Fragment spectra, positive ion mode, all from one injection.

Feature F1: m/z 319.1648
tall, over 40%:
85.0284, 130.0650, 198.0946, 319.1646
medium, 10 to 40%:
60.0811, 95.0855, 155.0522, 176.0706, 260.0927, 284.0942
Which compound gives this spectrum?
[M+H]+ of C17H22N2O4; best candidate, uncertain: C[N+](C)(C)CC(CC(=O)[O-])OC(=O)Cc1c[nH]c2ccccc12. Elutes at 2.7 min.
Chance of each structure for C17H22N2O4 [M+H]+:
  61% C[N+](C)(C)CC(CC(=O)[O-])OC(=O)Cc1c[nH]c2ccccc12
  3% C[N+](C)(C)CC(CC(=O)[O-])OC(=O)Cn1ccc2ccccc21 (in silico)
  36% other
Fragment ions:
  319.1646 precursor
  176.0706 C10H10NO2+
  130.0650 C9H8N+
  95.0855 C7H11+
  85.0284 C4H5O2+
  60.0811 C3H10N+

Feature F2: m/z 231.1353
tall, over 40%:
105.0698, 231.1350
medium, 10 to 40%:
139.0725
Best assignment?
[M+H]+ of C11H14N6; best candidate, uncertain: 2-N-[(2-methylphenyl)methyl]-1,3,5-triazine-2,4,6-triamine, Cc1ccccc1CNc1nc(N)nc(N)n1. Likely class: Benzene and substituted derivatives. Elutes at 2.7 min.
Chance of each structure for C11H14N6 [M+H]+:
  51% 2-N-[(2-methylphenyl)methyl]-1,3,5-triazine-2,4,6-triamine, Cc1ccccc1CNc1nc(N)nc(N)n1
  4% 2-N-[(4-methylphenyl)methyl]-1,3,5-triazine-2,4,6-triamine, Cc1ccc(CNc2nc(N)nc(N)n2)cc1
  45% other

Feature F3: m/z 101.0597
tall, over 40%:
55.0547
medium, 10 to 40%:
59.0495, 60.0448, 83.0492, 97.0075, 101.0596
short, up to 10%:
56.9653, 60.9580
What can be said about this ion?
[M+H]+ of C5H8O2; best candidate, uncertain: 5-valerolactone, O=C1CCCCO1. Elutes at 2.7 min.
Chance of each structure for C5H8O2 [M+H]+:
  64% 5-valerolactone, O=C1CCCCO1
  5% Gamma-Valerolactone, CC1CCC(=O)O1
  31% other
Fragment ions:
  101.0596 precursor
  83.0492 C5H7O+ (loss of H2O)
  59.0495 C3H7O+ (loss of C2H2O)
  55.0547 C4H7+ (loss of CH2O2)

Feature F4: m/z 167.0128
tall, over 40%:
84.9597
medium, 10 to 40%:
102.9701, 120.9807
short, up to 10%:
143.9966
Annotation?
Likely inorganic or metal-containing ion. Elutes at 2.7 min.

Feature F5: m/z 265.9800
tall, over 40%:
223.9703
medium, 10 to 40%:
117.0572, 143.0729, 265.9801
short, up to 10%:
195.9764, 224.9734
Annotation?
Likely formula C11H8BrNO2 ([M+H]+, ion C11H9BrNO2+). Elutes at 2.7 min.
Fragment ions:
  265.9801 precursor
  223.9703 C9H7BrNO+ (loss of C2H2O)
  195.9764 C8H7BrN+ (loss of C3H2O2)
  143.0729 C10H9N+•
  117.0572 C8H7N+•

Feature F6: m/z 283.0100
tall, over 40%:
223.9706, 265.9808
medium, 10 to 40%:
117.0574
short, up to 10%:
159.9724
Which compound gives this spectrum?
Likely inorganic or metal-containing ion. Elutes at 2.7 min.

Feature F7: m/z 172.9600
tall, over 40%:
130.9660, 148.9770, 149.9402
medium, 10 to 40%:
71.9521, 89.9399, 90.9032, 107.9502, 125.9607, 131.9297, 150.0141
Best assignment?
Likely inorganic or metal-containing ion. Elutes at 2.7 min.

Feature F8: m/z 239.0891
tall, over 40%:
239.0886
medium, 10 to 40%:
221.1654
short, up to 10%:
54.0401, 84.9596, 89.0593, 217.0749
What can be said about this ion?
Composition C10H16NaO5+; not identified further. Another ion of the same compound would help confirm this. Elutes at 2.8 min.

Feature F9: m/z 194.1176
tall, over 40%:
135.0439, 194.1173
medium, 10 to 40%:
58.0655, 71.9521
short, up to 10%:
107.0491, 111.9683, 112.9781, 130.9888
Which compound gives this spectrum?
Likely formula C11H16NO2 ([M]+, ion C11H16NO2+). Elutes at 2.8 min.
Chance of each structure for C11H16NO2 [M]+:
  48% (4-carboxyphenyl)methyl-trimethylazanium, C[N+](C)(C)Cc1ccc(C(=O)O)cc1
  3% (3-carboxyphenyl)methyl-trimethylazanium, C[N+](C)(C)Cc1cccc(C(=O)O)c1
  49% other
Fragment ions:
  194.1173 precursor
  135.0439 C8H7O2+ (loss of C3H9N)
  107.0491 C7H7O+ (loss of C4H9NO)
  58.0655 C3H8N+

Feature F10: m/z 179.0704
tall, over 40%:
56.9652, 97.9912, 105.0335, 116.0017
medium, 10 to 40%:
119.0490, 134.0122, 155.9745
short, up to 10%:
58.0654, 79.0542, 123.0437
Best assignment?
Ion formula probably C10H11O3+. The call may need more than this one scan. Much of the strong signal is not assigned to this ion. Elutes at 2.8 min.

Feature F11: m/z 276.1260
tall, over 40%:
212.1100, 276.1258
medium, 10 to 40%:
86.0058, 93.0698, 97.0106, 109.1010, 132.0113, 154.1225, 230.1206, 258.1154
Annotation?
[M+H]+ of C12H21NO4S; best candidate, uncertain: 2-(7-carboxyheptyl)-1,3-thiazolidine-4-carboxylic acid, O=C(O)CCCCCCCC1NC(C(=O)O)CS1. Elutes at 2.8 min.
Chance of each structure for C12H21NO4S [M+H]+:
  68% 2-(7-carboxyheptyl)-1,3-thiazolidine-4-carboxylic acid, O=C(O)CCCCCCCC1NC(C(=O)O)CS1
  32% other
Fragment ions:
  276.1258 precursor
  258.1154 C12H20NO3S+ (loss of H2O)
  230.1206 C11H20NO2S+ (loss of CH2O2)
  212.1100 C11H18NOS+ (loss of CH2O2 + H2O)
  154.1225 C9H16NO+
  132.0113 C4H6NO2S+
  109.1010 C8H13+
  97.0106 C5H5S+
  93.0698 C7H9+
  86.0058 C3H4NS+

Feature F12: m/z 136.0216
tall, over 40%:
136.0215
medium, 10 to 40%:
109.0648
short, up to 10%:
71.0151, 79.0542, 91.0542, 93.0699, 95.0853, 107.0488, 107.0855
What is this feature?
Formula: undetermined. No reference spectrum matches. Elutes at 2.8 min.

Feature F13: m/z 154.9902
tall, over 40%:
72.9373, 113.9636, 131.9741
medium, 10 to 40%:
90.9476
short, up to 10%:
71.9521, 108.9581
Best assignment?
Likely inorganic or metal-containing ion. Elutes at 2.9 min.

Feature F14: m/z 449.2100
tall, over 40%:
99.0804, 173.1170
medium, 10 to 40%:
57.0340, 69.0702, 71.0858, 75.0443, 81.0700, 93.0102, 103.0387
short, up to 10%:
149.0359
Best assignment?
Fragments with one fitting formula: 173.1170 C9H17O3+, 103.0387 C4H7O3+, 99.0804 C6H11O+, 81.0700 C6H9+, 75.0443 C3H7O2+, 71.0858 C5H11+, 69.0702 C5H9+, 57.0340 C3H5O+. Formula: undetermined. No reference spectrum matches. Elutes at 2.9 min.

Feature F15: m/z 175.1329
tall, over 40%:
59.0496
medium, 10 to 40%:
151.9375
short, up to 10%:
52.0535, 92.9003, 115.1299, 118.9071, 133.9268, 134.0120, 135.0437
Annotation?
Likely formula C9H18O3 ([M+H]+, ion C9H19O3+). A better scan would help confirm this. Elutes at 2.9 min.
Chance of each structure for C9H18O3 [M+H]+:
  44% 2,4,6-Triethyl-1,3,5-trioxane, CCC1OC(CC)OC(CC)O1
  56% other
Fragment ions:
  59.0496 C3H7O+

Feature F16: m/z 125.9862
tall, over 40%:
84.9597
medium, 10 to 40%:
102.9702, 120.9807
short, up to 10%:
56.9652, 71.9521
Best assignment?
Likely calcium adduct ion: CaC3H4NO2+. Elutes at 3.0 min.

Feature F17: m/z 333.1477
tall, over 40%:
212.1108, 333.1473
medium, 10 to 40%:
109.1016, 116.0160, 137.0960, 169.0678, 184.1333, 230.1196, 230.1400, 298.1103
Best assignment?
Likely formula C14H24N2O5S ([M+H]+, ion C14H25N2O5S+). Likely class: Carboxylic acids and derivatives. Elutes at 3.0 min.
Chance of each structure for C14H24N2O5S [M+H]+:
  17% O=C(O)CCCCCCCC1NC(C(=O)NCC(=O)O)CS1 (in silico)
  83% other
Fragment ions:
  333.1473 precursor
  298.1103 C14H20NO4S+ (loss of H2O + NH3)
  212.1108 C11H18NOS+
  184.1333 C10H18NO2+
  169.0678 C9H13OS+
  137.0960 C9H13O+
  116.0160 C4H6NOS+
  109.1016 C8H13+

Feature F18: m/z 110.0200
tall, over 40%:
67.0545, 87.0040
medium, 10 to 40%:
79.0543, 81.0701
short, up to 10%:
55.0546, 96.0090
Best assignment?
Formula: undetermined. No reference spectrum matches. Elutes at 3.1 min.

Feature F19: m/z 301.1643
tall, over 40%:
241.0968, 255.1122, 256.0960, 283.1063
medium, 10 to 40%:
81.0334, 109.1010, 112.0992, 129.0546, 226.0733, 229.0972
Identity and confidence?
Ion formula probably C15H25O6+. The call may need more than this one scan. Much of the strong signal is not assigned to this ion. Elutes at 3.1 min.

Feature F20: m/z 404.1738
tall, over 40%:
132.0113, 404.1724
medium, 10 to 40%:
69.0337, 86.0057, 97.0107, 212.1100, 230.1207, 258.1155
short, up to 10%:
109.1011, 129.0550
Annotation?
Losses from the precursor: C6H10O4 to 258.1155. Candidate ion formulas, none certain: C18H30NO7S+ (score 0.69, explains 79%). The first would be C18H29NO7S as [M+H]+. Under C18H30NO7S+: assigned ions: 258.1155 C12H20NO3S+, 230.1207 C11H20NO2S+, 212.1100 C11H18NOS+, 132.0113 C4H6NO2S+, 129.0550 C6H9O3+, 109.1011 C8H13+, 97.0107 C5H5S+, 86.0057 C3H4NS+, 69.0337 C4H5O+. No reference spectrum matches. Elutes at 3.1 min.

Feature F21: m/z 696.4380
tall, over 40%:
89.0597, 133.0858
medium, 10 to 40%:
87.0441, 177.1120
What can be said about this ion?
[M+NH4]+ of C30H62O16, probably HO-PEG15-OH, OCCOCCOCCOCCOCCOCCOCCOCCOCCOCCOCCOCCOCCOCCOCCO. Elutes at 3.2 min.
Chance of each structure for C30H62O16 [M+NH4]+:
  89% HO-PEG15-OH, OCCOCCOCCOCCOCCOCCOCCOCCOCCOCCOCCOCCOCCOCCOCCO
  11% other
Fragment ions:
  177.1120 C8H17O4+ (*CCOCCOCCOCCO)
  133.0858 C6H13O3+ (*CCOCCOCCO)
  89.0597 C4H9O2+ (*CCOCCO)
  87.0441 C4H7O2+

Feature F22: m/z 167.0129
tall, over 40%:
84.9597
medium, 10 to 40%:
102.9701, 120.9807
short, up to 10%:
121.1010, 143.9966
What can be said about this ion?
Likely inorganic or metal-containing ion. Elutes at 3.2 min.

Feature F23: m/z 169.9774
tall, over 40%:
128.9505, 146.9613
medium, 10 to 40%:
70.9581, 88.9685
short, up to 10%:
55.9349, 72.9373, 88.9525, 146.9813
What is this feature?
Likely inorganic or metal-containing ion. Elutes at 3.3 min.

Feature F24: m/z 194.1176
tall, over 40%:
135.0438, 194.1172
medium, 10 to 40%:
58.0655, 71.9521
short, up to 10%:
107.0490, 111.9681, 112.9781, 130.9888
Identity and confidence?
Likely formula C11H16NO2 ([M]+, ion C11H16NO2+). Elutes at 3.3 min.
Chance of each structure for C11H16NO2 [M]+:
  48% (4-carboxyphenyl)methyl-trimethylazanium, C[N+](C)(C)Cc1ccc(C(=O)O)cc1
  3% (3-carboxyphenyl)methyl-trimethylazanium, C[N+](C)(C)Cc1cccc(C(=O)O)c1
  49% other
Fragment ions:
  194.1172 precursor
  135.0438 C8H7O2+ (loss of C3H9N)
  107.0490 C7H7O+ (loss of C4H9NO)
  58.0655 C3H8N+

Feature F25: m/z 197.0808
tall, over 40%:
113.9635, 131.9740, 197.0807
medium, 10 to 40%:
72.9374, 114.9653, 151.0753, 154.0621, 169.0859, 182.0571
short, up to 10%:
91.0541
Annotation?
Likely formula C10H12O4 ([M+H]+, ion C10H13O4+). Much of the strong signal is not assigned to this ion. Elutes at 3.3 min.

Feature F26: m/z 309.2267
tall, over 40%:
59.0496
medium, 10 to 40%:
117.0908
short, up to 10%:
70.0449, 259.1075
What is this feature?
[M+H]+ of C15H32O6; best candidate, uncertain: PPG (5), CC(O)COC(C)COC(C)COC(C)COC(C)CO. Likely class: Organooxygen compounds. Elutes at 3.4 min.
Chance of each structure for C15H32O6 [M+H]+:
  66% PPG (5), CC(O)COC(C)COC(C)COC(C)COC(C)CO
  13% CC(O)COC(C)COCC(C)OCC(C)OCC(C)O
  3% CC(O)COCC(C)OC(C)COCC(C)OC(C)CO
  18% other
Fragment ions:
  117.0908 C6H13O2+
  59.0496 C3H7O+

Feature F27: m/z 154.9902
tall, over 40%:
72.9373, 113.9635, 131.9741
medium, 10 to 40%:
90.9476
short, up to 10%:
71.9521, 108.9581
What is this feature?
Likely inorganic or metal-containing ion. Elutes at 3.4 min.

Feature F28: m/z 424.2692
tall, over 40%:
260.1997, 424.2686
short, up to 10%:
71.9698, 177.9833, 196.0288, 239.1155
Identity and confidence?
Ion formula probably C23H38NO6+. Elutes at 3.5 min.
Fragment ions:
  424.2686 precursor
  260.1997 C17H26NO+

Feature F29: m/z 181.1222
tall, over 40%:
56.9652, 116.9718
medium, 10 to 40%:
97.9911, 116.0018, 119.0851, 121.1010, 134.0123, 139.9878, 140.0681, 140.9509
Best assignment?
Ion formula probably C11H17O2+. Another ion of the same compound would help confirm this. Much of the strong signal is not assigned to this ion. Elutes at 3.6 min.

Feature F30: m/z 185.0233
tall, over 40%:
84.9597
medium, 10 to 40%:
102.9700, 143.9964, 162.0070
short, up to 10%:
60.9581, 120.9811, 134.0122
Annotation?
Likely calcium adduct ion: CaC5H9N2O3+. Elutes at 3.6 min.

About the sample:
Species: Homo sapiens
Acquired on: Q Exactive
Sample: time: Visit1; sampling clock time: 17:20; material: blood plasma; extract: methanol-water (4:1); method: C18 positive mode Q Exactive; clinical group: sleep deprivation
Data set: ONR Primary - Human-Plasma
